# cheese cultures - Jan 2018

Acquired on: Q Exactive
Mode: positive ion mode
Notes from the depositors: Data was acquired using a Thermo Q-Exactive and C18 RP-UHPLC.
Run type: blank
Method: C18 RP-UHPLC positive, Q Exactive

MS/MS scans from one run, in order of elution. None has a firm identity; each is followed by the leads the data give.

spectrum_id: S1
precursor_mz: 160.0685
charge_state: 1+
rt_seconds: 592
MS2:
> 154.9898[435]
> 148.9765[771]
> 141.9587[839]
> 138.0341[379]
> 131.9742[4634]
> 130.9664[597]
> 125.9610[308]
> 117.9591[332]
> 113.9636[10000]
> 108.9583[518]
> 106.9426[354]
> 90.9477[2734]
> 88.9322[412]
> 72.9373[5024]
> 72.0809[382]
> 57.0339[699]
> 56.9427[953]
Likely inorganic or metal-containing ion. Estimated probability 0.80.

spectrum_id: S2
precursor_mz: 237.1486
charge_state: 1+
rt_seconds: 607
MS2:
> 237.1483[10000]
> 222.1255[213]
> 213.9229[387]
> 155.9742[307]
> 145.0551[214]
Ion formula probably C14H21O3+.

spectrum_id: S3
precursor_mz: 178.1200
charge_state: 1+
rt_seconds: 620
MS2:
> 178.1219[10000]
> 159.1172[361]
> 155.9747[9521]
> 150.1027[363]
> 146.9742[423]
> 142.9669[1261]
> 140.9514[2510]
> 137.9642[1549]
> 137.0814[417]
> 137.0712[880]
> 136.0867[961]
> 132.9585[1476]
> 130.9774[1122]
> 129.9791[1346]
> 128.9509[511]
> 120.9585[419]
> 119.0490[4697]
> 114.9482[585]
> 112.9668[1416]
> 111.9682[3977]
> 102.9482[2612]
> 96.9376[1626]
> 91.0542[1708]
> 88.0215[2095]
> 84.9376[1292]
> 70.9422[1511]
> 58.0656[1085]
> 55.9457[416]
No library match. No confident formula.
